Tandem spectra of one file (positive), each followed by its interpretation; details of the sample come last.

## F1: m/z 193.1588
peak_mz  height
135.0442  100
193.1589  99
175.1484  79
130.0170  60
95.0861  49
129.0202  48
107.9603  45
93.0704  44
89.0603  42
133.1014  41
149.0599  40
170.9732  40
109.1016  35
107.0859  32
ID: Mass differences fit H2O to 175.1484. The ion is C13H21O+. May be an in-source fragment. RT = 4.2 min

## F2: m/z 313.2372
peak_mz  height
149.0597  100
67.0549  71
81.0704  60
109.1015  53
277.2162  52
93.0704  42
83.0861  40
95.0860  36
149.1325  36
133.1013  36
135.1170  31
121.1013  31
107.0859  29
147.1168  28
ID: Mass differences fit 2 H2O to 277.2162. Ion C18H33O4+, likely [M+H]+ of C18H32O4; structure open. Estimated probability 0.76. RT = 3.9 min

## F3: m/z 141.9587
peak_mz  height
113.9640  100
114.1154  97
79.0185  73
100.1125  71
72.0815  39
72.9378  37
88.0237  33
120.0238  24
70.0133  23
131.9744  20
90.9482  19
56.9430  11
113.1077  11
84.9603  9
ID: Probably not a sample metabolite as such: iron adduct ion, FeC3H4NO2+. A better scan would help confirm this. Estimated probability 0.95. RT = 4.0 min

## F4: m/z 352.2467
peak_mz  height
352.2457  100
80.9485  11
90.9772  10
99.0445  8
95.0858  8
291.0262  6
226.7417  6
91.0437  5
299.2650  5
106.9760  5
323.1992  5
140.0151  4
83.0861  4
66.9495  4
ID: Best ion formula, uncertain: C18H35NNaO4+. This ion alone may not settle the call. RT = 4.0 min

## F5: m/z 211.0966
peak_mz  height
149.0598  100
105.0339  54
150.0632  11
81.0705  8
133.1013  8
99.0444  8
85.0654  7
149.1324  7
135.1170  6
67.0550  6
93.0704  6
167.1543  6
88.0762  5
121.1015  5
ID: Tentatively 2-(2-Hydroxyethoxy)ethyl benzoate, O=C(OCCOCCO)c1ccccc1 (C11H14O4, [M+H]+). Estimated probability 0.65. RT = 3.8 min.
Chance of each structure for C11H14O4 [M+H]+: 0.65 2-(2-Hydroxyethoxy)ethyl benzoate, O=C(OCCOCCO)c1ccccc1; 0.35 other

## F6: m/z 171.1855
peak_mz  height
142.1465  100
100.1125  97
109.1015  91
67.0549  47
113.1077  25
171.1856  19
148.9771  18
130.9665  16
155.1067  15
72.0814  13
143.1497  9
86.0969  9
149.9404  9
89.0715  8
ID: Ion C10H23N2+, likely [M+H]+ of C10H22N2; structure open. Estimated probability 0.84. RT = 4.1 min

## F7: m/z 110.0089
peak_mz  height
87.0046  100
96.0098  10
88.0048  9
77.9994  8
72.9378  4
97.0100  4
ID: Probably not a sample metabolite as such: magnesium adduct ion, MgC3H4NO2+. Estimated probability 0.94. RT = 3.9 min

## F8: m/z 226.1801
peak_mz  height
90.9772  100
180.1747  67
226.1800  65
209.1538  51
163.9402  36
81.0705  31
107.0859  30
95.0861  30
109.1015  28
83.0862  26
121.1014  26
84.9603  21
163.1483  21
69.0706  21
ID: Mass differences fit NH3 to 209.1538, CH2O2 to 180.1747. The ion is C13H24NO2+. Estimated probability 0.98. RT = 3.8 min

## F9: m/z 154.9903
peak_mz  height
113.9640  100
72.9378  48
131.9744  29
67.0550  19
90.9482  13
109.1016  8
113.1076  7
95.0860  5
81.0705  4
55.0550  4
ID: Probably not a sample metabolite as such: iron adduct ion, FeC4H7N2O+. Estimated probability 0.94. RT = 3.9 min

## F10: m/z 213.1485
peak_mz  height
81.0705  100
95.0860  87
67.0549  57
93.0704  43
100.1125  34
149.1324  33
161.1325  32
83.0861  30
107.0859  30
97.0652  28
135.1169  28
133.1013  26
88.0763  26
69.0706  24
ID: Mass differences fit CH2O2 + H2O to 149.1324. Ion C12H21O3+, likely [M+H]+ of C12H20O3; structure open. Estimated probability 0.81. RT = 3.9 min

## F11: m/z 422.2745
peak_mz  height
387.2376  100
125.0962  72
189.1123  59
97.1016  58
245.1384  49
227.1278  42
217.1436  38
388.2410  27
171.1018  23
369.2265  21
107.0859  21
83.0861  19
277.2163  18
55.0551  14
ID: Mass differences fit H2O + NH3 to 387.2376. The ion is C20H40NO8+. Estimated probability 1.00. RT = 3.9 min

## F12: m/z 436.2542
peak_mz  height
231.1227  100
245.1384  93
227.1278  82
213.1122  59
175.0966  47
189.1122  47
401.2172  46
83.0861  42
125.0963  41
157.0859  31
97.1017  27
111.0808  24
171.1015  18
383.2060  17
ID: Mass differences fit H2O + NH3 to 401.2172. Best ion formula, uncertain: C20H38NO9+. RT = 3.8 min

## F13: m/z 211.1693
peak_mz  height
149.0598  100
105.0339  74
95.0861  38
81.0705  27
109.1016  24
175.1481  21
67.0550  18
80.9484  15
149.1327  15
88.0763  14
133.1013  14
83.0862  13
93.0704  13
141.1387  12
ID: Mass differences fit 2 H2O to 175.1481. Ion C13H23O2+, likely [M+H]+ of C13H22O2; structure open. Estimated probability 0.84. RT = 4.2 min

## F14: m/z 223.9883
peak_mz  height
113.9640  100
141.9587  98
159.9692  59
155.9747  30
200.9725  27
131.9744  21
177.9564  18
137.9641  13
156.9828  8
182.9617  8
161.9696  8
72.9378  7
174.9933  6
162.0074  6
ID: Reads as inorganic or metal-containing ion. Estimated probability 0.80. RT = 3.9 min

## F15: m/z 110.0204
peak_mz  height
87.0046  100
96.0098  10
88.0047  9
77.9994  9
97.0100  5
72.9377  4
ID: Probably not a sample metabolite as such: magnesium adduct ion, MgC2H4N3O+. A better scan would help confirm this. Estimated probability 0.89. RT = 4.0 min

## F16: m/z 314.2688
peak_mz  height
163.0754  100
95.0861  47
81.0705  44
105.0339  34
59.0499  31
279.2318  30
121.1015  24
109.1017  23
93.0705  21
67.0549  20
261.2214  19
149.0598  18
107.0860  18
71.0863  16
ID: Mass differences fit H2O + NH3 to 279.2318. The ion is C18H36NO3+. Estimated probability 1.00. RT = 4.2 min

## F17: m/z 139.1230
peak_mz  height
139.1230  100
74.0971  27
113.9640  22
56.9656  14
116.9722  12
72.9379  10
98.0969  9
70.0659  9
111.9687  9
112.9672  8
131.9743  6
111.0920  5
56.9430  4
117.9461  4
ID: Mass differences fit C2H4 to 111.0920. Best ion formula, uncertain: C8H15N2+. The call may need more than this one scan. RT = 4.2 min

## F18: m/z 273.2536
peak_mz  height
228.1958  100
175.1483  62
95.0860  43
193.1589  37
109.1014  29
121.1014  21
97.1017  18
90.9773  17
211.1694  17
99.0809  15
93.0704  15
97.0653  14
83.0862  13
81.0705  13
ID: Mass differences fit C2H7N to 228.1958. Best ion formula, uncertain: C15H33N2O2+. The call may need more than this one scan. Estimated probability 0.81. RT = 4.1 min

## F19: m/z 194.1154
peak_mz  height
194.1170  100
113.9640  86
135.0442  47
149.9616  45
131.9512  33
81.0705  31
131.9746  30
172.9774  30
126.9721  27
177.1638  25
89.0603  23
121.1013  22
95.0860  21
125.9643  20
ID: Reads as inorganic or metal-containing ion. A better scan would help confirm this. Estimated probability 0.78. RT = 4.1 min

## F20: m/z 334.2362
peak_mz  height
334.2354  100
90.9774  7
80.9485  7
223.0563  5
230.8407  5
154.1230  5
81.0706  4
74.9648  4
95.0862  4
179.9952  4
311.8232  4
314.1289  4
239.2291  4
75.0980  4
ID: Best ion formula, uncertain: C18H33NNaO3+. A better scan would help confirm this. RT = 4.2 min

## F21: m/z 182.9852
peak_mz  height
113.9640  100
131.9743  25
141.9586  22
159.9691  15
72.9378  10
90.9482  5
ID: Reads as inorganic or metal-containing ion. Estimated probability 0.80. RT = 3.9 min

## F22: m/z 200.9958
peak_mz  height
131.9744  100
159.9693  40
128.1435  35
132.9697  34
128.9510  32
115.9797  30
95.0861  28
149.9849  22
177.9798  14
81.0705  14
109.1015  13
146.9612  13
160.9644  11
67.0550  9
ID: Reads as inorganic or metal-containing ion. Estimated probability 0.80. RT = 4.2 min

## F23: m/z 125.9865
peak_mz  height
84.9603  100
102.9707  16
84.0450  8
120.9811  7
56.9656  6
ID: Probably not a sample metabolite as such: calcium adduct ion, CaC3H4NO2+. Estimated probability 0.65. RT = 3.8 min

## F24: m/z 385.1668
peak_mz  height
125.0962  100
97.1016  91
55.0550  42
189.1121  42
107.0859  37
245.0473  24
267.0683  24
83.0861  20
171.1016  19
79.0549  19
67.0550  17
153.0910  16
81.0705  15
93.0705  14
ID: Fragments with one fitting formula: 125.0962 C8H13O+, 107.0859 C8H11+, 97.1016 C7H13+, 83.0861 C6H11+, 79.0549 C6H7+. RT = 3.9 min

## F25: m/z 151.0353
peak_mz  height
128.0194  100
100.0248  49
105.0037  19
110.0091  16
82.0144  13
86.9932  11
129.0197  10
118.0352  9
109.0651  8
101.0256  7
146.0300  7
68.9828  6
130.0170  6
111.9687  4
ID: Probably not a sample metabolite as such: magnesium adduct ion, MgC5H7N2O2+. Estimated probability 0.79. RT = 3.8 min

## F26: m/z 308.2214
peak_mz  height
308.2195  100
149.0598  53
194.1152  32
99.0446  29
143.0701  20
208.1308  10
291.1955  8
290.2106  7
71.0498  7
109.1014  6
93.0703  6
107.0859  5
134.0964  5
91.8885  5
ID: Mass differences fit NH3 to 291.1955, H2O to 290.2106. Fragments with one fitting formula: 134.0964 C9H12N+, 109.1014 C8H13+, 107.0859 C8H11+, 99.0446 C5H7O2+, 93.0703 C7H9+. RT = 4.0 min

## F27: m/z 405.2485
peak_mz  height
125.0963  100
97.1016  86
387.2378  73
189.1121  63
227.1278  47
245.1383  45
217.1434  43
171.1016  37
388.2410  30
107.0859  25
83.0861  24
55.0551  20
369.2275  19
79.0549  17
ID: Mass differences fit 2 H2O to 369.2275. Best ion formula, uncertain: C20H37O8+. RT = 3.9 min

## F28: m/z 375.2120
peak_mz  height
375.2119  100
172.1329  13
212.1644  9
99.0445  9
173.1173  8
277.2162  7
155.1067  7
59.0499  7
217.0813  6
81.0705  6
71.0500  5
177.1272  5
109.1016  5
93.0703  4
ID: Mass differences fit C8H13NO5 to 172.1329. Fragments with one fitting formula: 173.1173 C9H17O3+, 155.1067 C9H15O2+, 109.1016 C8H13+, 99.0445 C5H7O2+, 81.0705 C6H9+. RT = 3.9 min

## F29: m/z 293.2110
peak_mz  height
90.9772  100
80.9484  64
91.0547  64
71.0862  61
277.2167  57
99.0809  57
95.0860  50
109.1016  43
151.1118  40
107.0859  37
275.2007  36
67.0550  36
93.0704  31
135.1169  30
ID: Mass differences fit H2O to 275.2007. The ion is C18H29O3+. Estimated probability 1.00. RT = 4.2 min

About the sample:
Sample origin: Homo sapiens
Instrument: Q Exactive
Study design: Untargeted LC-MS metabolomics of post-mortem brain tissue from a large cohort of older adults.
Material: brain tissue
Data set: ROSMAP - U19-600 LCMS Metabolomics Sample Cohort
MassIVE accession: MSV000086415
